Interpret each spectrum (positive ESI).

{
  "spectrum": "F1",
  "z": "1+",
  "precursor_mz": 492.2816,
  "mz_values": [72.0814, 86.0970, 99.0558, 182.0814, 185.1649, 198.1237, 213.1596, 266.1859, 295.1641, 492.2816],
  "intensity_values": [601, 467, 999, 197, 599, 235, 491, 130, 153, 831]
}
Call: Ion formula probably C24H38N5O6+. Estimated probability 0.80. Eluted at 7.0 min.
Fragment ions: 72.0814 C4H10N+; 86.0970 C5H12N+; 99.0558 C4H7N2O+; 182.0814 C9H12NO3+; 185.1649 C10H21N2O+; 198.1237 C9H16N3O2+; 213.1596 C11H21N2O2+; 295.1641 C13H21N5O3+•; 492.2816 C24H38N5O6+ (precursor)
Ranked candidates for C24H37N5O6 [M+H]+: CC(=O)NC(CC(C)C)C(=O)NC(C(=O)NC(Cc1ccc(O)cc1)C(=O)NCC(N)=O)C(C)C (5%); CCC(C)C(NC(=O)C(N)C(C)C)C(=O)NC(C)C(=O)NC(CC(=O)c1ccccc1N)C(=O)O (in silico) (4%); CC(C)CC(N)C(=O)NC(C(=O)NCC(=O)NCC(=O)NC(Cc1ccccc1)C(=O)O)C(C)C (in silico) (3%); other (88%)

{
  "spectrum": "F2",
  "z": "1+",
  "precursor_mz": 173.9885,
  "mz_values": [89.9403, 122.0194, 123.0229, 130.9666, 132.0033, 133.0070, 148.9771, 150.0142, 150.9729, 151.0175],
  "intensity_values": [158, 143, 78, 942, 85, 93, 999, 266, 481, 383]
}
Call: Likely inorganic or metal-containing ion. Estimated probability 0.80. Eluted at 6.6 min.

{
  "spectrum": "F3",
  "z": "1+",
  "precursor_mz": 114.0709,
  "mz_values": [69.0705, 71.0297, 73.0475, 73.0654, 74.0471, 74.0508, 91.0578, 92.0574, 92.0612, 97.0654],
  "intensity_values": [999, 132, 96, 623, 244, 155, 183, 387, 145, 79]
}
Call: No formula scored well. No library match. Eluted at 6.9 min.

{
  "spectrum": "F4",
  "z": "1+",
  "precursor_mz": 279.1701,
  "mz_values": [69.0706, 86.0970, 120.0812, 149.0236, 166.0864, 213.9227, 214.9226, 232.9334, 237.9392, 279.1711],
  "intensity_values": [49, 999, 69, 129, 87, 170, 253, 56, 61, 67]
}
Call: Ion C15H23N2O3+, likely [M+H]+ of C15H22N2O3; structure open. Likely class: Carboxylic acids and derivatives. A better scan would help confirm this. Estimated probability 0.91. Eluted at 6.8 min.
Fragment ions: 69.0706 C5H9+; 86.0970 C5H12N+ loss of C10H11NO3; 120.0812 C8H10N+ loss of C7H13NO3; 149.0236 C8H5O3+ loss of C7H18N2; 166.0864 C9H12NO2+ loss of C6H11NO; 279.1711 C15H23N2O3+ (precursor)
Ranked candidates for C15H22N2O3 [M+H]+: H-Leu-Phe-OH, CC(C)CC(N)C(=O)NC(Cc1ccccc1)C(=O)O (12%); H-Ile-Phe, CCC(C)C(N)C(=O)NC(Cc1ccccc1)C(=O)O (4%); other (84%)

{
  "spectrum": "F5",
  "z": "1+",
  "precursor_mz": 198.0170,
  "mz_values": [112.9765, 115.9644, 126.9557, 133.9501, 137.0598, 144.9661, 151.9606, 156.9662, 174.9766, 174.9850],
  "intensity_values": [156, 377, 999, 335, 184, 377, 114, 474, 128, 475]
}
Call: Likely inorganic or metal-containing ion. Estimated probability 0.80. Eluted at 6.8 min.

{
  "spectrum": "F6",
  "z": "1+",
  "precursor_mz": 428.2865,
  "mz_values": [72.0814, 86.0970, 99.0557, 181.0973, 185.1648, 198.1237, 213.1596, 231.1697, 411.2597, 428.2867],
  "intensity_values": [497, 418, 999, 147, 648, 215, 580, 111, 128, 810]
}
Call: Ion formula probably C20H38N5O5+. Estimated probability 0.57. Eluted at 6.9 min.
Fragment ions: 72.0814 C4H10N+; 86.0970 C5H12N+; 99.0557 C4H7N2O+; 181.0973 C9H13N2O2+; 185.1648 C10H21N2O+; 198.1237 C9H16N3O2+; 213.1596 C11H21N2O2+; 428.2867 C20H38N5O5+ (precursor)

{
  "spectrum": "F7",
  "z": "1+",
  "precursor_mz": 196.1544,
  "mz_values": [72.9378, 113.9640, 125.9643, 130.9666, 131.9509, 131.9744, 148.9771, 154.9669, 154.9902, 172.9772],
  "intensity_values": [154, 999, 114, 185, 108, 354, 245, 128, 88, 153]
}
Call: Likely inorganic or metal-containing ion. Estimated probability 0.80. Eluted at 6.9 min.

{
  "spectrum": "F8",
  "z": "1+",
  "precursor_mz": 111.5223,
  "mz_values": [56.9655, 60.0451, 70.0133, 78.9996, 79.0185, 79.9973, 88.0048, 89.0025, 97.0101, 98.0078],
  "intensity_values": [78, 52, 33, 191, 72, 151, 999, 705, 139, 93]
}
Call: No formula scored well. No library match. Eluted at 6.6 min.

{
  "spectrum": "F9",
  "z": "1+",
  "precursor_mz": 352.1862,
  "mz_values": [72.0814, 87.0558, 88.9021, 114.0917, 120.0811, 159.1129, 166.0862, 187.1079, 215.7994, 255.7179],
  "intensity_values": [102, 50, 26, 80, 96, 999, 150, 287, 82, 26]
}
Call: [M+H]+ of C17H25N3O5; probably Ser-Val-Phe, CC(C)C(NC(=O)C(N)CO)C(=O)NC(Cc1ccccc1)C(=O)O or a near isomer. Likely class: Polypeptides. Estimated probability 0.71. Eluted at 6.7 min.
Fragment ions: 72.0814 C4H10N+; 87.0558 C3H7N2O+; 114.0917 C6H12NO+; 120.0811 C8H10N+; 159.1129 C7H15N2O2+ loss of C10H11NO3; 166.0862 C9H12NO2+ loss of C8H14N2O3; 187.1079 C8H15N2O3+ loss of C9H11NO2
Ranked candidates for C17H25N3O5 [M+H]+: Ser-Val-Phe, CC(C)C(NC(=O)C(N)CO)C(=O)NC(Cc1ccccc1)C(=O)O (71%); other (29%)

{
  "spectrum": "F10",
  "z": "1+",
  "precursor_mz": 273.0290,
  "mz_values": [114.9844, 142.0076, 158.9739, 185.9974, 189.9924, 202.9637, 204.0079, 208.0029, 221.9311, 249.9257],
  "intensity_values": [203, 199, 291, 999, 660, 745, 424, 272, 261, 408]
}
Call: Probably not a sample metabolite as such: iron adduct ion, FeC9H15NO5+. Estimated probability 0.93. Eluted at 6.8 min.

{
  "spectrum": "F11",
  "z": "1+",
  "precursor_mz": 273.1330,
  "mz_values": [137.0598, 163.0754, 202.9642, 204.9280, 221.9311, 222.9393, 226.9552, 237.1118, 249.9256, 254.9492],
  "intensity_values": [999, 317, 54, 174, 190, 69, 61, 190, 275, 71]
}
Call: Ion formula probably C13H21O6+. Estimated probability 0.75. Eluted at 6.7 min.
Fragment ions: 137.0598 C8H9O2+ loss of C5H12O4; 163.0754 C10H11O2+ loss of C3H10O4

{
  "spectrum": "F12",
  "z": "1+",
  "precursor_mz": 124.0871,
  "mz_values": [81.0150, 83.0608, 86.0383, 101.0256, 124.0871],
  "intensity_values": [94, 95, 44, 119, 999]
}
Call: Ion formula probably C6H10N3+. A better scan would help confirm this. Eluted at 6.7 min.

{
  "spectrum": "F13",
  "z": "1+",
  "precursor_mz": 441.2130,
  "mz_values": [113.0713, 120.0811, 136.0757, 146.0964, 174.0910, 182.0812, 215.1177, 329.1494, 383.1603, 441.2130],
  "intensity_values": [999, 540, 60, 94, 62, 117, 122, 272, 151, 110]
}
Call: Ion C23H29N4O5+, likely [M+H]+ of C23H28N4O5; structure open. Estimated probability 0.89. Eluted at 6.9 min.
Fragment ions: 113.0713 C5H9N2O+; 120.0811 C8H10N+; 136.0757 C8H10NO+; 146.0964 C10H12N+; 174.0910 C11H12NO+; 182.0812 C9H12NO3+; 215.1177 C13H15N2O+; 329.1494 C18H21N2O4+ loss of C5H8N2O; 383.1603 C21H23N2O5+ loss of C2H6N2; 441.2130 C23H29N4O5+ (precursor)

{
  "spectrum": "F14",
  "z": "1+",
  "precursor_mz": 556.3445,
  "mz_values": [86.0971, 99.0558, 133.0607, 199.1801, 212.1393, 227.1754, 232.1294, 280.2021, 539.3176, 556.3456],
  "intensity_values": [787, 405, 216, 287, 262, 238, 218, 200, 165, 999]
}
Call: Small ions: 99.0558 C4H7N2O+, 86.0971 C5H12N+. Possible markers: 86.0971 (leucine or isoleucine immonium). Formula candidates: C25H46N7O7+ (89% of fragment height). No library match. Eluted at 6.9 min.

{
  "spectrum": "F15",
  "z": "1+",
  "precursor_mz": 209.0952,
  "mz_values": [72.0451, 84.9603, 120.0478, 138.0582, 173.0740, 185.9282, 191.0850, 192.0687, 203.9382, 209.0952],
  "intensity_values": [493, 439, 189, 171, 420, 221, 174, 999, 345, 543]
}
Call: Precursor loses NH3 to 192.0687, H2O to 191.0850, 2 H2O to 173.0740. Small ions: 72.0451 C3H6NO+. No formula scored well. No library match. Eluted at 7.0 min.

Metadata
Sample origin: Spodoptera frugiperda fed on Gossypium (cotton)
Instrument: Q Exactive
Preparation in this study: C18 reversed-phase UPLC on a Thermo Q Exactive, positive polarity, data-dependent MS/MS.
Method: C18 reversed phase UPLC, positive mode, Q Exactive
Material: larval faeces
Dataset: Massive Cotton pos gutcontent faeces
MassIVE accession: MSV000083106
